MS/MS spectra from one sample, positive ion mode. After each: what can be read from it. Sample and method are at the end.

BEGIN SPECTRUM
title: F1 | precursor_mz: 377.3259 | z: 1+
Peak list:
(57.0704 0.060) = C4H9+,(89.0598 1.000),(90.0631 0.042),(107.0704 0.063) = C4H11O3+,(133.0862 0.444),(149.0236 0.059),(151.0966 0.079) = C6H15O4+,(177.1124 0.066),(195.1232 0.490) = C8H19O5+,(196.1265 0.050)
END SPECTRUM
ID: Tentatively 2-[2-[2-(2-tridecoxyethoxy)ethoxy]ethoxy]ethanol, CCCCCCCCCCCCCOCCOCCOCCOCCO or a related isomer (C21H44O5, [M+H]+). Confidence 0.60. Observed at 7.3 min.
Possible structures for C21H44O5 [M+H]+ (probability): 2-[2-[2-(2-tridecoxyethoxy)ethoxy]ethoxy]ethanol, CCCCCCCCCCCCCOCCOCCOCCOCCO: 0.60 | other: 0.40

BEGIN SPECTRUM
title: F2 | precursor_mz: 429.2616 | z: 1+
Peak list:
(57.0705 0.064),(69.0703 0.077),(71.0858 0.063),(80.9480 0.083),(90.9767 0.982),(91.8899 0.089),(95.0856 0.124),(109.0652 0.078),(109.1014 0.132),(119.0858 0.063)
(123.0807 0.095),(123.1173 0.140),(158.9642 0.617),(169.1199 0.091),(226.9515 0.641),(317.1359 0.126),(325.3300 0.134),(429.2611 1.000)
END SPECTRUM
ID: Ion C24H38NaO5+, likely [M+Na]+ of C24H38O5; structure open. Much of the strong signal is not assigned to this ion. Observed at 7.3 min.

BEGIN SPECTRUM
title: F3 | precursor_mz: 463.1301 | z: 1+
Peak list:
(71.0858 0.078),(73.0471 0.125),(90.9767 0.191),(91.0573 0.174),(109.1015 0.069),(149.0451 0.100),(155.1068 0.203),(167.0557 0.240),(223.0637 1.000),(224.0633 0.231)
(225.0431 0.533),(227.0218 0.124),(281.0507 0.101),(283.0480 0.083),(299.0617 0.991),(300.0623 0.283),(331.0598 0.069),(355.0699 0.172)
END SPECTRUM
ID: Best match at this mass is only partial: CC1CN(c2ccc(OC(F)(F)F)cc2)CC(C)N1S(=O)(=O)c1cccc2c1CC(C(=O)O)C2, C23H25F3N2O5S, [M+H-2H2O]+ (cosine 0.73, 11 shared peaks). No formula scored well. Low-mass fragments fit 155.1068 C9H15O2+, 109.1015 C8H13+, 71.0858 C5H11+. Observed at 7.3 min.

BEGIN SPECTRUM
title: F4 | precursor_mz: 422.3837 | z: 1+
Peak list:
(57.0704 0.101) = C4H9+,(69.0702 0.083) = C5H9+,(71.0860 0.141) = C5H11+,(82.9451 0.082),(87.0442 0.203) = C4H7O2+,(89.0597 1.000),(90.9768 0.113),(95.0858 0.125) = C7H11+,(113.0964 0.147) = C7H13O+,(133.0862 0.679)
(149.0236 0.387),(175.0971 0.095) = C8H15O4+,(177.1127 0.131),(195.1232 0.277) = C8H19O5+,(239.1491 0.507),(255.2317 0.511),(256.2352 0.107),(422.3778 0.075)
END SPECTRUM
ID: Best ion formula, uncertain: C23H52NO5+. Confidence 0.51. Observed at 7.3 min.

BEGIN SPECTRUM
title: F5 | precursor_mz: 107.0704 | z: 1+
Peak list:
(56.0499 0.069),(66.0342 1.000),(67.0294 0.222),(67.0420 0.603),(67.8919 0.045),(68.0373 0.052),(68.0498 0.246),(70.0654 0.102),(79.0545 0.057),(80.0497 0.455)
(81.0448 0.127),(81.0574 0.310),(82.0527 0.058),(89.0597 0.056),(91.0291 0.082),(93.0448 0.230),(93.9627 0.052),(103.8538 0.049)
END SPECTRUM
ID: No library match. No formula scored well. Low-mass fragments fit 89.0597 C4H9O2+, 70.0654 C4H8N+, 56.0499 C3H6N+. Observed at 7.3 min.

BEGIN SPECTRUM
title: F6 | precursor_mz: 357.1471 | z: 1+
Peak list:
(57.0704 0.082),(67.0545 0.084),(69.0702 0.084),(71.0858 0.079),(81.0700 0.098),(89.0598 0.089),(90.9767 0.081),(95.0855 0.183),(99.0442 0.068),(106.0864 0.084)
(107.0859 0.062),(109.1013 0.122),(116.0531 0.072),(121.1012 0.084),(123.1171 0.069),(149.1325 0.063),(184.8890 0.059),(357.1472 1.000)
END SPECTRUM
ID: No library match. No formula scored well. Low-mass fragments fit 149.1325 C11H17+, 123.1171 C9H15+, 121.1012 C9H13+, 109.1013 C8H13+, 107.0859 C8H11+, 106.0864 C4H12NO2+, 99.0442 C5H7O2+, 95.0855 C7H11+, 89.0598 C4H9O2+, 81.0700 C6H9+, 71.0858 C5H11+, 69.0702 C5H9+, 67.0545 C5H7+, 57.0704 C4H9+. Observed at 7.4 min.

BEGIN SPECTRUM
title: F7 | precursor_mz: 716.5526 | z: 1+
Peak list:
(87.0442 0.086) = C4H7O2+,(89.0598 1.000) = C4H9O2+,(90.0632 0.046),(133.0862 0.625) = C6H13O3+,(177.1126 0.114) = C8H17O4+
END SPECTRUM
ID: Ion C36H78NO12+, likely [M+NH4]+ of C36H74O12; structure open. Confidence 0.75. Observed at 7.4 min.
Possible structures for C36H74O12 [M+NH4]+ (probability): CCCCCCCCCCCCCCOCCOCCOCCOCCOCCOCCOCCOCCOCCOCCOCCO: 0.46 | other: 0.54

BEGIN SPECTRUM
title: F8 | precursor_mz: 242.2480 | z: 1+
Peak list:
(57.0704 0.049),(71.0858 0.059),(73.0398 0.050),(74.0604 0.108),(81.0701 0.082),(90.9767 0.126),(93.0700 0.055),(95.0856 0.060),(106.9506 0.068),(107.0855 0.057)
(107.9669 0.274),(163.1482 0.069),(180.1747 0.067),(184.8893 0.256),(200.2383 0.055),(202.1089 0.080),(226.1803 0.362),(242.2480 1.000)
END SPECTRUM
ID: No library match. No formula scored well. Precursor loses C2H2O to 200.2383. Low-mass fragments fit 74.0604 C3H8NO+, 71.0858 C5H11+, 57.0704 C4H9+. Observed at 7.4 min.

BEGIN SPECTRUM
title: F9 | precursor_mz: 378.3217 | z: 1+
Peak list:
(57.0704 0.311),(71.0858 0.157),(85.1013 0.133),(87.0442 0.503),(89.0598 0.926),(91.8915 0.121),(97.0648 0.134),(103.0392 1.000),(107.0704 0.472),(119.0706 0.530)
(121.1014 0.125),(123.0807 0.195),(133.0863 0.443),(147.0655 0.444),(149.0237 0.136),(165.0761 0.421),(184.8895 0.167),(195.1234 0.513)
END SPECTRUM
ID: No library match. Candidate ion formulas, none certain: C20H44NO5+ (93% of fragment height). If right, neutral C20H40O5, [M+NH4]+. Assuming C20H44NO5+: main product ions: 195.1234 C8H19O5+, 165.0761 C6H13O5+, 147.0655 C6H11O4+, 121.1014 C9H13+, 119.0706 C5H11O3+, 107.0704 C4H11O3+, 103.0392 C4H7O3+, 97.0648 C6H9O+, 87.0442 C4H7O2+, 85.1013 C6H13+, 71.0858 C5H11+, 57.0704 C4H9+. Observed at 7.5 min.

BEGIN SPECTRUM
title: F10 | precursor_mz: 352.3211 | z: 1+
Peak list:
(57.0704 0.130) = C4H9+,(67.0546 0.377) = C5H7+,(69.0702 0.249) = C5H9+,(81.0701 0.807) = C6H9+,(83.0857 0.266) = C6H11+,(93.0699 0.140) = C7H9+,(95.0856 0.793) = C7H11+,(97.1013 0.185) = C7H13+,(107.0856 0.140) = C8H11+,(109.1013 0.485) = C8H13+
(121.1015 0.148) = C9H13+,(123.1170 0.301) = C9H15+,(135.1171 0.155) = C10H15+,(137.1330 0.113) = C10H17+,(317.2840 0.142) = C22H37O+ (loss of H2O + NH3),(335.2946 1.000) = C22H39O2+ (loss of NH3),(336.2978 0.262),(352.3210 0.239) = C22H42NO2+ precursor
END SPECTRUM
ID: A weak lead: FA 22:3, C22H38O2, [M+NH4]+. Confidence 0.53. Observed at 7.5 min.

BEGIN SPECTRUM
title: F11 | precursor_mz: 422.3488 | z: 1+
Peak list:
(57.0704 0.242) = C4H9+,(59.0496 0.118) = C3H7O+,(69.0702 0.127) = C5H9+,(71.0859 0.294) = C5H11+,(87.0441 0.922) = C4H7O2+,(89.0598 0.618),(99.0805 0.183) = C6H11O+,(103.0391 0.314) = C4H7O3+,(109.1013 0.400) = C8H13+,(113.0962 0.563) = C7H13O+
(127.1120 0.712) = C8H15O+,(133.0861 0.246),(149.0235 1.000),(163.0965 0.415) = C7H15O4+,(191.0916 0.275) = C8H15O5+,(195.1231 0.125) = C8H19O5+,(209.1024 0.284) = C8H17O6+,(239.1490 0.242) = C10H23O6+
END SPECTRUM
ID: Ion C22H48NO6+, likely [M+NH4]+ of C22H44O6; structure open. This scan alone may not settle the call. Confidence 0.80. Observed at 7.5 min.

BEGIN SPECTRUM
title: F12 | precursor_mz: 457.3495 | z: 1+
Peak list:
(57.0704 0.047) = C4H9+,(61.9410 0.033),(68.9605 0.037),(69.0703 0.053) = C5H9+,(80.9483 0.036),(85.9617 0.035),(89.0601 0.067),(91.8909 0.045),(93.0714 0.035),(95.0858 0.074) = C7H11+
(107.0862 0.041) = C8H11+,(109.1016 0.098) = C8H13+,(119.0860 0.111) = C9H11+,(122.0597 0.034),(123.0807 0.052),(184.8895 0.041),(272.9667 0.038),(457.3501 1.000) = C24H50NaO6+ precursor
END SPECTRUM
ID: Ion C24H50NaO6+, likely [M+Na]+ of C24H50O6; structure open. Another ion of the same compound would help confirm this. Confidence 0.84. Observed at 7.6 min.

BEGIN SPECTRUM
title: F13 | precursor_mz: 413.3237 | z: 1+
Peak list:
(95.0855 0.056) = C7H11+,(119.0858 1.000) = C9H11+,(135.0808 0.046) = C9H11O+,(413.3240 0.725) = C22H46NaO5+ precursor
END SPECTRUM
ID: Tentatively 2-[2-[2-(2-tetradecoxyethoxy)ethoxy]ethoxy]ethanol, CCCCCCCCCCCCCCOCCOCCOCCOCCO or a related isomer (C22H46O5, [M+Na]+). Another ion of the same compound would help confirm this. Confidence 0.60. Observed at 7.6 min.

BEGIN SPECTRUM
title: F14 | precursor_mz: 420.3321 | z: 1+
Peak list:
(57.0704 0.113) = C4H9+,(149.0236 0.045),(171.1382 1.000) = C10H19O2+,(172.1415 0.109)
END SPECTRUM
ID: Tentatively Triethylene glycol bis(2-ethylhexanoate), CCCCC(CC)C(=O)OCCOCCOCCOC(=O)C(CC)CCCC (C22H42O6, [M+NH4]+). Confidence 0.59. Observed at 7.6 min.
Possible structures for C22H42O6 [M+NH4]+ (probability): Triethylene glycol bis(2-ethylhexanoate), CCCCC(CC)C(=O)OCCOCCOCCOC(=O)C(CC)CCCC: 0.59 | other: 0.41

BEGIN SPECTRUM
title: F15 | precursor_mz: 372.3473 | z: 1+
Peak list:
(70.0654 0.077) = C4H8N+,(88.0758 0.442) = C4H10NO+,(106.0864 1.000) = C4H12NO2+,(107.0896 0.050),(311.2944 0.105) = C20H39O2+ (loss of C2H7NO),(372.3471 0.103) = C22H46NO3+ precursor
END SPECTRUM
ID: Likely N,N-bis(2-hydroxyethyl)octadecanamide, CCCCCCCCCCCCCCCCCC(=O)N(CCO)CCO or a close isomer (C22H45NO3, [M+H]+). Class: Fatty Acyls. Confidence 0.77. Observed at 7.7 min.
Possible structures for C22H45NO3 [M+H]+ (probability): N,N-bis(2-hydroxyethyl)octadecanamide, CCCCCCCCCCCCCCCCCC(=O)N(CCO)CCO: 0.77 | other: 0.23

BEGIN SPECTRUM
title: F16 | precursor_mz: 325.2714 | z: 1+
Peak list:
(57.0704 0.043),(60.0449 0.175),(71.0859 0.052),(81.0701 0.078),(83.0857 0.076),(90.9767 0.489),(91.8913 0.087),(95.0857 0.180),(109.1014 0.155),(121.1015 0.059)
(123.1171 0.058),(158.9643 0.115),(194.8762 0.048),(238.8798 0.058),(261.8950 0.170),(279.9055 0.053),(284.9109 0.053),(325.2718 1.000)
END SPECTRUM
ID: Composition C18H38NaO3+; not identified further. Another ion of the same compound would help confirm this. Observed at 7.7 min.

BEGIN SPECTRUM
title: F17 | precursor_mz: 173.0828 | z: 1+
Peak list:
(65.0264 0.220) = C4H3N+•,(68.0372 0.060),(87.0555 0.045),(91.0292 0.046) = C5H3N2+ (loss of C4H6N2),(92.0369 1.000) = C5H4N2+•,(94.0526 0.041),(100.1121 0.054),(106.0527 0.101) = C6H6N2+•,(111.0555 0.131),(132.0560 0.111) = C7H6N3+ (loss of C2H3N)
(133.0638 0.806) = C7H7N3+•,(134.0715 0.059) = C7H8N3+ (loss of C2HN),(147.0794 0.121) = C8H9N3+•,(173.0827 0.125) = C9H9N4+ precursor
END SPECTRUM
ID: Best ion formula, uncertain: C9H9N4+. May be an in-source fragment. Confidence 0.90. Observed at 7.8 min.

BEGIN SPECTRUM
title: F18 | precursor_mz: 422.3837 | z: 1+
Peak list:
(57.0703 0.229) = C4H9+,(71.0859 0.212) = C5H11+,(83.0857 0.051) = C6H11+,(85.1013 0.149) = C6H13+,(89.0598 1.000),(90.0634 0.048),(107.0704 0.090) = C4H11O3+,(127.1121 0.049) = C8H15O+,(133.0863 0.342),(151.0969 0.065) = C6H15O4+
(157.0814 0.052),(177.1127 0.078),(195.1231 0.369) = C8H19O5+,(196.1264 0.049),(239.1483 0.057),(268.9040 0.047),(405.3574 0.120) = C23H49O5+ (loss of NH3),(406.3600 0.070)
END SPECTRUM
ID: Tentatively 2-[2-[2-(2-pentadecoxyethoxy)ethoxy]ethoxy]ethanol, CCCCCCCCCCCCCCCOCCOCCOCCOCCO or a related isomer (C23H48O5, [M+NH4]+). Class: Organooxygen compounds. Confidence 0.70. Observed at 8.0 min.
Possible structures for C23H48O5 [M+NH4]+ (probability): 2-[2-[2-(2-pentadecoxyethoxy)ethoxy]ethoxy]ethanol, CCCCCCCCCCCCCCCOCCOCCOCCOCCO: 0.70 | other: 0.30

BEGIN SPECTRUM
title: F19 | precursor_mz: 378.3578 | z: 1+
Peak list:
(57.0704 0.904) = C4H9+,(59.0496 0.275) = C3H7O+,(69.0702 0.075) = C5H9+,(71.0858 0.870) = C5H11+,(72.0891 0.062),(83.0857 0.108) = C6H11+,(85.1013 0.499) = C6H13+,(86.1049 0.050),(89.0598 1.000),(90.0631 0.051)
(97.1013 0.085) = C7H13+,(99.1170 0.067) = C7H15+,(107.0705 0.060) = C4H11O3+,(117.0914 0.135) = C6H13O2+,(133.0863 0.297),(151.0966 0.646) = C6H15O4+,(195.1232 0.090),(361.3319 0.203) = C21H45O4+ (loss of NH3)
END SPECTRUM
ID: Tentatively 2-[2-(2-pentadecoxyethoxy)ethoxy]ethanol, CCCCCCCCCCCCCCCOCCOCCOCCO or a related isomer (C21H44O4, [M+NH4]+). Confidence 0.51. Observed at 8.0 min.
Possible structures for C21H44O4 [M+NH4]+ (probability): 2-[2-(2-pentadecoxyethoxy)ethoxy]ethanol, CCCCCCCCCCCCCCCOCCOCCOCCO: 0.29 | other: 0.71

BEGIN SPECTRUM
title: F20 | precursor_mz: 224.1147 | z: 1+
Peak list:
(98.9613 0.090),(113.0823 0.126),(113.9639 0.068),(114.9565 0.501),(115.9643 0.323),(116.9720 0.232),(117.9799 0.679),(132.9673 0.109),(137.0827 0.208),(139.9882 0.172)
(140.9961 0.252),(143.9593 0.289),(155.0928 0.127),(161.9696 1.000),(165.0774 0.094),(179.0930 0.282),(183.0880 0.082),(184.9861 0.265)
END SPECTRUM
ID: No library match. No formula scored well. Precursor loses CH3NO to 179.0930. Low-mass fragments fit 155.0928 C6H11N4O+, 137.0827 C6H9N4+, 113.0823 C4H9N4+. Observed at 8.1 min.

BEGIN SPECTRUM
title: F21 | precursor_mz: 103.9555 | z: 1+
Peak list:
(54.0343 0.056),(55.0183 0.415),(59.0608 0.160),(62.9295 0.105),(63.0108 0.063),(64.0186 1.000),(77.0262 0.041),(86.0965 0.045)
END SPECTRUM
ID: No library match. No formula scored well. Observed at 8.2 min.

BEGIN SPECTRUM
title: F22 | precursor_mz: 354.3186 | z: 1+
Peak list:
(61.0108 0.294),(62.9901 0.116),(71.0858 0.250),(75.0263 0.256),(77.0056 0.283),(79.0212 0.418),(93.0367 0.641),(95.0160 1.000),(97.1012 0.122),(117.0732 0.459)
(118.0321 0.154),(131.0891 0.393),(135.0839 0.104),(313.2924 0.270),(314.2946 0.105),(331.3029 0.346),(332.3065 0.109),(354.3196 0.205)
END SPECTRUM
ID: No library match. No formula scored well. Low-mass fragments fit 97.1012 C7H13+, 71.0858 C5H11+. Observed at 8.4 min.

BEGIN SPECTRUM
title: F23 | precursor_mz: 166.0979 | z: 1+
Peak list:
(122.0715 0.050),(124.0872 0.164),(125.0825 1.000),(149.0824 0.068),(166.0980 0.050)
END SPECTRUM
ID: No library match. No formula scored well. Precursor loses C2H2O to 124.0872. Low-mass fragments fit 125.0825 C5H9N4+, 124.0872 C6H10N3+, 122.0715 C6H8N3+. Observed at 8.4 min.

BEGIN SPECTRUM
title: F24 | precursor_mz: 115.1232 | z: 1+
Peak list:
(56.0500 0.385) = C3H6N+ (loss of C3H9N),(58.0656 0.231) = C3H8N+ (loss of C3H7N),(59.0608 0.200) = C2H7N2+ (loss of C4H8),(70.0654 0.431) = C4H8N+ (loss of C2H7N),(71.0607 0.177) = C3H7N2+ (loss of C3H8),(72.0810 0.931) = C4H10N+ (loss of C2H5N),(73.0471 0.392),(73.0763 0.885) = C3H9N2+ (loss of C3H6),(74.0604 0.165),(74.0968 0.179) = C4H12N+ (loss of C2H3N)
(75.0106 0.321),(91.0574 1.000),(92.0569 0.274),(93.0542 0.201),(97.0761 0.711),(98.0603 0.200),(98.0965 0.193) = C6H12N+ (loss of NH3),(115.1231 0.250) = C6H15N2+ precursor
END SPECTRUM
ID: Ion C6H15N2+, likely [M+H]+ of C6H14N2; structure open. Confidence 0.91. Observed at 8.7 min.

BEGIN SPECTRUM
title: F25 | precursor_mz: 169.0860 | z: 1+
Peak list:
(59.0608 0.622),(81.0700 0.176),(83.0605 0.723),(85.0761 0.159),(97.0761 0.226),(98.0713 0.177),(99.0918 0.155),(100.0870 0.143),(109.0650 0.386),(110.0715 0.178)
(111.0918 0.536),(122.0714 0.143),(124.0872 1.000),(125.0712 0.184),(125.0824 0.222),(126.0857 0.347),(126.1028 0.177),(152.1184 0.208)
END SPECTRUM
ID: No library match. No formula scored well. Precursor loses C2H4O2 to 109.0650. Low-mass fragments fit 125.0712 C6H9N2O+, 124.0872 C6H10N3+, 122.0714 C6H8N3+, 111.0918 C6H11N2+, 110.0715 C5H8N3+, 109.0650 C7H9O+, 100.0870 C4H10N3+, 99.0918 C5H11N2+, 98.0713 C4H8N3+, 97.0761 C5H9N2+, 81.0700 C6H9+, 59.0608 C2H7N2+. Observed at 8.9 min.

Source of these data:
MS platform: Q Exactive
Run type: blank
Title: Nicotine Feeding Response Metabolomics
MassIVE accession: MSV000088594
